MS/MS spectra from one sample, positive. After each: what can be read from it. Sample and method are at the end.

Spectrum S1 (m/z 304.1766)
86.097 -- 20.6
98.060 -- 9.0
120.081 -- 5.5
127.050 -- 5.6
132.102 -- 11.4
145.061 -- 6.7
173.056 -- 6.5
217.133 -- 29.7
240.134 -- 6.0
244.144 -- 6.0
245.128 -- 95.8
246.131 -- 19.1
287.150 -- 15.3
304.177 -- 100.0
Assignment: Likely N=C(N)NCCCC1NC(=O)C(Cc2ccccc2)NC1=O or a close isomer (C15H21N5O2, [M+H]+). Likely class: Carboxylic acids and derivatives. (p = 0.74). RT 0.8 min.
Peak formulas, by exact mass: m/z 86.097 C5H12N+; m/z 98.060 C5H8NO+; m/z 120.081 C8H10N+ loss of C7H12N4O2; m/z 127.050 C5H7N2O2+ loss of C10H15N3; m/z 132.102 C6H14NO2+ loss of C9H8N4; m/z 217.133 C13H17N2O+ loss of C2H5N3O; m/z 244.144 C14H18N3O+ loss of CH4N2O; m/z 245.128 C14H17N2O2+ loss of CH5N3; m/z 287.150 C15H19N4O2+ loss of NH3; m/z 304.177 C15H22N5O2+ precursor
Structure candidates for C15H21N5O2 [M+H]+, most likely first: N=C(N)NCCCC1NC(=O)C(Cc2ccccc2)NC1=O (74%); not listed (26%)

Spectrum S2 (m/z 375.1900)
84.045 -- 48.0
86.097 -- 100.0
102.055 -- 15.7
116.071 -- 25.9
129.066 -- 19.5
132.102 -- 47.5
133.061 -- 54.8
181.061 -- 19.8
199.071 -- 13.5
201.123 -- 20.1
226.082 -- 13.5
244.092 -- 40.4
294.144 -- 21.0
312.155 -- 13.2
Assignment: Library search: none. No confident formula. Fragments with one fitting formula: 132.102 C6H14NO2+, 129.066 C5H9N2O2+, 116.071 C5H10NO2+, 102.055 C4H8NO2+, 86.097 C5H12N+, 84.045 C4H6NO+. RT 0.8 min.

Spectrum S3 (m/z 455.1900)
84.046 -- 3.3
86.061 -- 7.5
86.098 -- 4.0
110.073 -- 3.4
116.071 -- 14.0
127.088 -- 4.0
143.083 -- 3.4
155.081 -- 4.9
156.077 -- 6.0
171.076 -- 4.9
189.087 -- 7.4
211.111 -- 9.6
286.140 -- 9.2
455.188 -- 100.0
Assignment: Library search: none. No confident formula. Fragments with one fitting formula: 171.076 C7H11N2O3+, 156.077 C6H10N3O2+, 155.081 C7H11N2O2+, 116.071 C5H10NO2+, 86.061 C4H8NO+. RT 0.8 min.

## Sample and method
Organism: Rothia sp.
Acquired on: Q-Exactive
Preparation in this study: Methanol extracts of Rothia isolates analysed by non-targeted LC-MS/MS on a Q-Exactive.
Strain: isolate 4
Extract: methanol
Data set: Rothia Isolates
